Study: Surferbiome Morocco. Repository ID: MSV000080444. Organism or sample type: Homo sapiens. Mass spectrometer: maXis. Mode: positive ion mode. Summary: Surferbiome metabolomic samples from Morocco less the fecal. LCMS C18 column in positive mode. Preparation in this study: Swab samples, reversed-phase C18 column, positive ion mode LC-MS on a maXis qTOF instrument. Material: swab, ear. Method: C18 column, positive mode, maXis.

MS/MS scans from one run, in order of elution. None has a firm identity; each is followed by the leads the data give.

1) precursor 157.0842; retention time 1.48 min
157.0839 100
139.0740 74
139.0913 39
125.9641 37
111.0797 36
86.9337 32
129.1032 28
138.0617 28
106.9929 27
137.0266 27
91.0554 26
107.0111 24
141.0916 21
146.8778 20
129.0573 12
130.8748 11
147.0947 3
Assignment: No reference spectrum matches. No confident formula. Losses from the precursor: H2O to 139.0740, CH2O2 to 111.0797.

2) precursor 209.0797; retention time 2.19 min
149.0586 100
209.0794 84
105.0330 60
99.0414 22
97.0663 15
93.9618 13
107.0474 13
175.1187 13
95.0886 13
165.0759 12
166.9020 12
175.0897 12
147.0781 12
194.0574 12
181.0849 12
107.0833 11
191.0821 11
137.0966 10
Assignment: Best ion formula, uncertain: C9H14NaO4+.
Peak formulas, by exact mass: m/z 209.0794 precursor | m/z 181.0849 C8H14NaO3+ loss of CO | m/z 149.0586 C7H10NaO2+ loss of C2H4O2 | m/z 147.0781 C8H12NaO+ loss of CH2O3 | m/z 107.0474 C5H8NaO+ loss of C4H6O3 | m/z 99.0414 C3H8NaO2+ loss of C6H6O2 | m/z 97.0663 C6H9O+ loss of C3H5NaO3

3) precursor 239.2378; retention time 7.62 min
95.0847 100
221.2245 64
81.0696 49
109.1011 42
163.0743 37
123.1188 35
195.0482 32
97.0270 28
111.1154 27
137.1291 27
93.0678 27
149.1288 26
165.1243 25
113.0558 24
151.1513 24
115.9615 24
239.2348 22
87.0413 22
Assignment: Ion formula C16H31O+; adduct and structure open. Much of the strong signal is not assigned to this ion.

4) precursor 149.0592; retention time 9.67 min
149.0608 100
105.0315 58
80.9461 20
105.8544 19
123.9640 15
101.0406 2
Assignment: Best ion formula, uncertain: C9H9O2+. A better scan would help confirm this.
